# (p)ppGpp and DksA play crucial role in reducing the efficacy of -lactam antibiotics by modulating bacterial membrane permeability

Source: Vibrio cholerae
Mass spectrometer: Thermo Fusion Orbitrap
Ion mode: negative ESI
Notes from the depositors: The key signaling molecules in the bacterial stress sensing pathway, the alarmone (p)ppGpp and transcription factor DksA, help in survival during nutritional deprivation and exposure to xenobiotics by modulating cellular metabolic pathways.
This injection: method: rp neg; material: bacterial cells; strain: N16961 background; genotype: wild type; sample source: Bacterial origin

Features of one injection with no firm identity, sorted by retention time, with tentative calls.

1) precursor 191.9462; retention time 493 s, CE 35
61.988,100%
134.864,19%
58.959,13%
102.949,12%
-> Likely inorganic or metal-containing ion. This scan alone may not settle the call. Confidence 0.78.

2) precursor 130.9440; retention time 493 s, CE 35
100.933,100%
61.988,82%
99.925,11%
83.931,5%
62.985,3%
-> Likely inorganic or metal-containing ion. Confidence 0.80. The spectrum may be mixed.

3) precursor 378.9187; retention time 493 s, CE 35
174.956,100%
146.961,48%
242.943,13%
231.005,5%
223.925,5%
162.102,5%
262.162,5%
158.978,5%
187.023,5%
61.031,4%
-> Likely inorganic or metal-containing ion. Confidence 0.80.

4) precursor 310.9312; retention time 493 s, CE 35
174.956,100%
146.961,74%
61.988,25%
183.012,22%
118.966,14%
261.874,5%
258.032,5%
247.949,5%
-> Likely inorganic or metal-containing ion. Confidence 0.80.

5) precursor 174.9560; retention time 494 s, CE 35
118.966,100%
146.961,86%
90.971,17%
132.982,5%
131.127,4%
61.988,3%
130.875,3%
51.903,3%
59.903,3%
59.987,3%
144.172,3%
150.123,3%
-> Likely calcium adduct ion: CaC3H3O6-. Confidence 0.89.

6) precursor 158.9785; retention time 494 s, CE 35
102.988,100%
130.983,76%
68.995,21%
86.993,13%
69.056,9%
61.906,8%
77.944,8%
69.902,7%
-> Likely magnesium adduct ion: MgC3H3O6-. Confidence 0.86.

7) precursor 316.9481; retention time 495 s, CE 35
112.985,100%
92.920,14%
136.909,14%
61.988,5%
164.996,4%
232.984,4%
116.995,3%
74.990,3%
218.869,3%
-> Likely inorganic or metal-containing ion. Confidence 0.80.

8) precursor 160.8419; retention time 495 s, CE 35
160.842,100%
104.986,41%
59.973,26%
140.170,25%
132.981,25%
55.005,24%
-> Likely inorganic or metal-containing ion. This scan alone may not settle the call. Confidence 0.78.

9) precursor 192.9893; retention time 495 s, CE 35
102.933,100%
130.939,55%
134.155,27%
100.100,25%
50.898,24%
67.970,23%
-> Likely inorganic or metal-containing ion. Confidence 0.65.

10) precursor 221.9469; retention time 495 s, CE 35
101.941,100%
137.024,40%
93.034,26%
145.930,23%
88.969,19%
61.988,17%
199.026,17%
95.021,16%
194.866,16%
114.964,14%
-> Likely metal adduct ion. Confidence 0.56. The spectrum may be mixed.

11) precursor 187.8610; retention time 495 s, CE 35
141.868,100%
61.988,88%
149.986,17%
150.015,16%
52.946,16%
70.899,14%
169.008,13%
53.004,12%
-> Likely inorganic or metal-containing ion. This scan alone may not settle the call. Confidence 0.78.

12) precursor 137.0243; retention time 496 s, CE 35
93.034,100% [C6H5O- loss of CO2]
81.048,15%
125.042,13%
82.913,13%
101.898,12%
104.866,12%
50.989,11%
-> Likely formula C7H6O3 ([M-H]-, ion C7H5O3-). Confidence 0.82.
Candidates for C7H6O3 [M-H]-, with the chance of each: Salicylic acid, O=C(O)c1ccccc1O (0.30); something else (0.70)

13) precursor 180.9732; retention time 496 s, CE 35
112.985,100% [C2F3O2- loss of CHNaO2]
92.920,56%
92.993,43%
136.983,38% [C2HF3NaO2- loss of CO2]
90.904,14%
68.995,10% [CF3-]
172.831,8%
161.968,8%
180.973,7% [C3HF3NaO4- precursor]
-> [M-H+HCOONa]- of C2HF3O2; best candidate, uncertain: Trifluoroacetic acid, O=C(O)C(F)(F)F. This ion alone may not settle the call. Confidence 0.67.

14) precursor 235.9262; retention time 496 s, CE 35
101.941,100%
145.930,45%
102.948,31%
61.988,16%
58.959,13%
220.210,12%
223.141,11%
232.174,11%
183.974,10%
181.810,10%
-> Likely inorganic or metal-containing ion. Confidence 0.80.

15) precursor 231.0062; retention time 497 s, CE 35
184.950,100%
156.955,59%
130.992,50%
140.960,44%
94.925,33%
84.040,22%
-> Likely inorganic or metal-containing ion. Confidence 0.80.

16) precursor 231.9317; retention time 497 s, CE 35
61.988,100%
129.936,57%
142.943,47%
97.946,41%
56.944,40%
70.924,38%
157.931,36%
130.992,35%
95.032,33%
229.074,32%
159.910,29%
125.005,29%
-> Likely inorganic or metal-containing ion. Confidence 0.65.

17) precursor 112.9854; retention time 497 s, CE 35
68.995,100% [CF3- loss of CO2]
112.985,3% [C2F3O2- precursor]
-> [M-H]- of C2HF3O2, probably Trifluoroacetic acid, O=C(O)C(F)(F)F. Class: Carboxylic acids and derivatives. Confidence 0.81.
Candidates for C2HF3O2 [M-H]-, with the chance of each: Trifluoroacetic acid, O=C(O)C(F)(F)F (0.81); something else (0.19)

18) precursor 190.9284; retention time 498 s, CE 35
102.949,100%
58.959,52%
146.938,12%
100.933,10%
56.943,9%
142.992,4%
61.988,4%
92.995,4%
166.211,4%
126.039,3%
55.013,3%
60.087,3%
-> Likely inorganic or metal-containing ion. Confidence 0.80.

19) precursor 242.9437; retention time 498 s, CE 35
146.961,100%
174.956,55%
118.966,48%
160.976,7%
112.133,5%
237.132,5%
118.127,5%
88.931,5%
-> Likely inorganic or metal-containing ion. Confidence 0.80.

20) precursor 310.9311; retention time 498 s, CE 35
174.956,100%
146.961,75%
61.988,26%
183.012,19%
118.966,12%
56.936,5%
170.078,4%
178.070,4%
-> Likely inorganic or metal-containing ion. Confidence 0.80.

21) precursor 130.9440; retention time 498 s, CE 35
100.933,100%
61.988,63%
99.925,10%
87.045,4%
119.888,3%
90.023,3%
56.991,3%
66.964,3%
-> Likely inorganic or metal-containing ion. Confidence 0.80.

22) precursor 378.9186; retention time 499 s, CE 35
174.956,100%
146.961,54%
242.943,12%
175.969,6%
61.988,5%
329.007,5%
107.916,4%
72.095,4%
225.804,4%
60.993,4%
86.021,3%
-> Likely inorganic or metal-containing ion. Confidence 0.80.

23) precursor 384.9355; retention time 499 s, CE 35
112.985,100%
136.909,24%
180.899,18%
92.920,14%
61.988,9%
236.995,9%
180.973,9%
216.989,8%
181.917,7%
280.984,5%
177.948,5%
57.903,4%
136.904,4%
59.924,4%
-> Likely inorganic or metal-containing ion. Confidence 0.80.

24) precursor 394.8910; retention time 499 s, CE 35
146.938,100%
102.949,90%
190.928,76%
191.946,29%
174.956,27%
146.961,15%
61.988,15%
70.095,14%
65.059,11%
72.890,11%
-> Likely inorganic or metal-containing ion. Confidence 0.80.

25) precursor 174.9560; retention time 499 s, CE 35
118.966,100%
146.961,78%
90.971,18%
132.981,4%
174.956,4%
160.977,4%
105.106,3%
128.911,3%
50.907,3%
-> Likely calcium adduct ion: CaC3H3O6-. Confidence 0.89.

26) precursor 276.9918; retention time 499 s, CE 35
192.989,100% [C5H2F4NaO2- loss of CH2F2O2]
212.996,9% [C5H3F5NaO2- loss of CHFO2]
209.079,8%
61.988,5%
80.910,3%
74.962,3%
242.272,3%
240.073,3%
242.787,3%
-> Likely formula C5H4F6O2 ([M-H+HCOONa]-, ion C6H4F6NaO4-). This ion alone may not settle the call. Confidence 0.89.

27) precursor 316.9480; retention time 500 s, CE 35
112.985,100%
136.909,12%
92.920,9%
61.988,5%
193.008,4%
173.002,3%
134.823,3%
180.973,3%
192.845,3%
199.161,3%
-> Likely inorganic or metal-containing ion. Confidence 0.80.

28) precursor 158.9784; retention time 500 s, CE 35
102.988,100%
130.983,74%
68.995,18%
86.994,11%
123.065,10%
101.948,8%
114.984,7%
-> Likely magnesium adduct ion: MgC3H3O6-. Confidence 0.86.

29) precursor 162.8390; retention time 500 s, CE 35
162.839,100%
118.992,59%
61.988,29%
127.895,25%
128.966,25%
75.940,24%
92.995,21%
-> Likely inorganic or metal-containing ion. Confidence 0.65.
